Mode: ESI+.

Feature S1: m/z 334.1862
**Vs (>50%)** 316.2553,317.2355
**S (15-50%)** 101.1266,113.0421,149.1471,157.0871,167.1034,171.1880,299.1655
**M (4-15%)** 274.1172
Unassigned. Eluted at 19.3 min.

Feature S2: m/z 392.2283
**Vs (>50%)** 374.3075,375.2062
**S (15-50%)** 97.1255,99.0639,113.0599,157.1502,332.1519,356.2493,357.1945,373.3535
Low-mass fragments fit 113.0599 C6H9O2+. Eluted at 6.0 min.

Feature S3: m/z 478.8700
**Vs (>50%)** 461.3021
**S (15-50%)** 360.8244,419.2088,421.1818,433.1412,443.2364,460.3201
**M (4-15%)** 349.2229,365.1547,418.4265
Reads as inorganic or metal-containing ion. This scan alone may not settle the call. Estimated probability 0.78. Eluted at 11.2 min.

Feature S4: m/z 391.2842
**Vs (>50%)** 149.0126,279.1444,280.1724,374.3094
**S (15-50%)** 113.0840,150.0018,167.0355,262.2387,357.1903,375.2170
Ion formula C24H39O4+; adduct and structure open. This scan alone may not settle the call. Much of the strong signal is not assigned to this ion. Eluted at 18.9 min.

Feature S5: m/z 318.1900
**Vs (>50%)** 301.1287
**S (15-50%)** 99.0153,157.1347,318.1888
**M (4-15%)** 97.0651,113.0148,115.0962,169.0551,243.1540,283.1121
Ion formula C15H28NO6+; adduct and structure open. This scan alone may not settle the call. Much of the strong signal is not assigned to this ion. Eluted at 17.4 min.

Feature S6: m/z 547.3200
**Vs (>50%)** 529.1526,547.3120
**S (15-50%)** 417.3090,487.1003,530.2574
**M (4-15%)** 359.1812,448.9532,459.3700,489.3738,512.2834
Losses from the precursor: H2O + NH3 to 512.2834. Eluted at 1.4 min.

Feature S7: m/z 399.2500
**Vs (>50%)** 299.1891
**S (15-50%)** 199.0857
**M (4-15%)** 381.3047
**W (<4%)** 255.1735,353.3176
Ion formula C18H40O7P+; adduct and structure open. This scan alone may not settle the call. Much of the strong signal is not assigned to this ion. Eluted at 18.9 min.

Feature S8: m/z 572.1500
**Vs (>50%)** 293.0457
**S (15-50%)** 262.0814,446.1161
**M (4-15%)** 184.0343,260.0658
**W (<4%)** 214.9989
Ion formula probably C36H30NS3+. Estimated probability 0.65. Eluted at 15.8 min.
Structure candidates for C36H26S3 [M+NH4]+, most likely first: 0.48 c1ccc(Sc2ccc(-c3ccc(Sc4ccc(-c5ccc(Sc6ccccc6)cc5)cc4)cc3)cc2)cc1 | 0.52 something else
Peak assignments: 446.1161: C30H22S2+• | 293.0457: C18H13S2+ | 262.0814: C18H14S+• | 184.0343: C12H8S+•

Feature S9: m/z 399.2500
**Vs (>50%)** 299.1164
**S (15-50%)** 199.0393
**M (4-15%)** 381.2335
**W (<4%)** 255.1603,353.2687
Ion formula C18H40O7P+; adduct and structure open. This scan alone may not settle the call. Much of the strong signal is not assigned to this ion. Eluted at 15.5 min.

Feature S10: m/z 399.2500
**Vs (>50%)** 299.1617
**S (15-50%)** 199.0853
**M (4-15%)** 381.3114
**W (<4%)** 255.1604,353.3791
Likely Tri(butoxyethyl)phosphate, CCCCOCCOP(=O)(OCCOCCCC)OCCOCCCC (C18H39O7P, [M+H]+). Likely class: Organic phosphoric acids and derivatives. This scan alone may not settle the call. Estimated probability 0.85. Eluted at 17.0 min.
Structure candidates for C18H39O7P [M+H]+, most likely first: 0.85 Tri(butoxyethyl)phosphate, CCCCOCCOP(=O)(OCCOCCCC)OCCOCCCC | 0.15 something else
Peak assignments: 299.1617: C12H28O6P+ (*OP(=O)(OCCOCCCC)OCCOCCCC)

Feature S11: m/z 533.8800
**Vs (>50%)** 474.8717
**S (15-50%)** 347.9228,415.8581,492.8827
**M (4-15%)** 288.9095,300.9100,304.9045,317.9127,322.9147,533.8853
Reads as inorganic or metal-containing ion. Estimated probability 0.80. Eluted at 3.3 min.

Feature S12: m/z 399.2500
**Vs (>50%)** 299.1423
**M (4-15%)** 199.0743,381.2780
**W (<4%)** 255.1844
Ion formula C18H40O7P+; adduct and structure open. This scan alone may not settle the call. Much of the strong signal is not assigned to this ion. Eluted at 12.5 min.

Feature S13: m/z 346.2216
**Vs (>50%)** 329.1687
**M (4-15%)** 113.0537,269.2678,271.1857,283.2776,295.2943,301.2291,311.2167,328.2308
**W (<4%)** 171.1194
Ion formula C17H32NO6+; adduct and structure open. This scan alone may not settle the call. Much of the strong signal is not assigned to this ion. Eluted at 0.4 min.

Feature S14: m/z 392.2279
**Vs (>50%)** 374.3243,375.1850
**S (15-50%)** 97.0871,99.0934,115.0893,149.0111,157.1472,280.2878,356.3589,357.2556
Unassigned. Eluted at 8.4 min.

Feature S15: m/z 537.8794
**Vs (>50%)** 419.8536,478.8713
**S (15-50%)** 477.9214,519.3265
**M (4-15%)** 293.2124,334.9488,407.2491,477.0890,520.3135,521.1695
Reads as inorganic or metal-containing ion. This scan alone may not settle the call. Estimated probability 0.78. Eluted at 2.6 min.

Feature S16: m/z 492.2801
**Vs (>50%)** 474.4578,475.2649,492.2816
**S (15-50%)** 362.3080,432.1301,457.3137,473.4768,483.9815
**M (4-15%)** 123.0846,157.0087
Unknown. Eluted at 10.8 min.

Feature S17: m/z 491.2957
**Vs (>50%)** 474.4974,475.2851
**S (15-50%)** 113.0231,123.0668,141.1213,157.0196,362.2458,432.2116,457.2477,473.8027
Low-mass fragments fit 123.0668 C5H7N4+, 113.0231 C5H5O3+. Eluted at 13.0 min.

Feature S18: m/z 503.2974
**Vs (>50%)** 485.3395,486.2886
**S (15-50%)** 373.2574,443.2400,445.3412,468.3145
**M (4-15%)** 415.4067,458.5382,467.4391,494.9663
Ion formula probably C27H44NaO7+. Eluted at 4.1 min.

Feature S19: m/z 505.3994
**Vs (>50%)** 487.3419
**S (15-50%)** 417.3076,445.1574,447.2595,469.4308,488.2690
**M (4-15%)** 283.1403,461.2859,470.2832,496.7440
Reads as siloxane background ion. This scan alone may not settle the call. Estimated probability 0.93. Eluted at 19.0 min.

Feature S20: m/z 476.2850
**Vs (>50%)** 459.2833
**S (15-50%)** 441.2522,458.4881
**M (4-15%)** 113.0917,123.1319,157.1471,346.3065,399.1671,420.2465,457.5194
Ion formula probably C23H42NO9+. This scan alone may not settle the call. Estimated probability 0.73. Eluted at 5.4 min.
Peak assignments: 459.2833: C23H41NO8+•

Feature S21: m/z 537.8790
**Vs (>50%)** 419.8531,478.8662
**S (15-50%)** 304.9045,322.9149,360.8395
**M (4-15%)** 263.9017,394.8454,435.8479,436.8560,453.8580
Reads as inorganic or metal-containing ion. Estimated probability 0.80. Eluted at 19.8 min.

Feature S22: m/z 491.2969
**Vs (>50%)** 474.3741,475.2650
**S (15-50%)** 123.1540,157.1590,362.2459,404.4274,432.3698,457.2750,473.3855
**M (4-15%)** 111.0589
Low-mass fragments fit 157.1590 C10H21O+. Eluted at 7.9 min.

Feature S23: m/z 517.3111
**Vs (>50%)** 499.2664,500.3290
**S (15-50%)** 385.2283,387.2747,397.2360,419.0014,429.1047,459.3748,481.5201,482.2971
Ion formula probably C25H45N2O9+. Another ion of the same compound would help confirm this. Eluted at 2.3 min.

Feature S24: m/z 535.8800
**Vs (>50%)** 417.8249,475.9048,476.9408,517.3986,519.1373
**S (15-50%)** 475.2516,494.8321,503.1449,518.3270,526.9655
Reads as inorganic or metal-containing ion. This scan alone may not settle the call. Estimated probability 0.78. Eluted at 10.9 min.

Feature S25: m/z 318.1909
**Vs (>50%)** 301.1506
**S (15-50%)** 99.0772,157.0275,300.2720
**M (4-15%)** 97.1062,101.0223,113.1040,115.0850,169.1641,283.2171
Ion formula C15H28NO6+; adduct and structure open. This scan alone may not settle the call. Eluted at 18.9 min.

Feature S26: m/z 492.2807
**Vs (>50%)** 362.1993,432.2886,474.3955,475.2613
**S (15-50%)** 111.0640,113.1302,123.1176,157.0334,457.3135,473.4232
Ion formula probably C23H42NO10+. This scan alone may not settle the call. Eluted at 2.3 min.

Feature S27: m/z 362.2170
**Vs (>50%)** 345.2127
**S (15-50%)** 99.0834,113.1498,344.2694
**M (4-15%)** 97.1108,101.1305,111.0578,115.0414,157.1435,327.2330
Ion formula C17H32NO7+; adduct and structure open. This scan alone may not settle the call. Eluted at 18.6 min.

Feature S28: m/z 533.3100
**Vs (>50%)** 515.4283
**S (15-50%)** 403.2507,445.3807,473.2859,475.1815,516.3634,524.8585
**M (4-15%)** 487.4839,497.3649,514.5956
Ion formula probably C30H45O8+. This scan alone may not settle the call. Eluted at 7.0 min.

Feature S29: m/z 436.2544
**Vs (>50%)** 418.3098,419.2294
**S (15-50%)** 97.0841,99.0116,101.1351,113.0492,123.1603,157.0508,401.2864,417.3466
Losses from the precursor: NH3 to 419.2294. Low-mass fragments fit 157.0508 C8H5N4+. Eluted at 2.4 min.

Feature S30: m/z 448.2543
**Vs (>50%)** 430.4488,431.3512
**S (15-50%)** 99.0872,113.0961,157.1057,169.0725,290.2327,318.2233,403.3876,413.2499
Low-mass fragments fit 169.0725 C6H9N4O2+, 113.0961 C7H13O+. Eluted at 7.0 min.

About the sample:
Mass spectrometer: LTQ Velos ETD
Study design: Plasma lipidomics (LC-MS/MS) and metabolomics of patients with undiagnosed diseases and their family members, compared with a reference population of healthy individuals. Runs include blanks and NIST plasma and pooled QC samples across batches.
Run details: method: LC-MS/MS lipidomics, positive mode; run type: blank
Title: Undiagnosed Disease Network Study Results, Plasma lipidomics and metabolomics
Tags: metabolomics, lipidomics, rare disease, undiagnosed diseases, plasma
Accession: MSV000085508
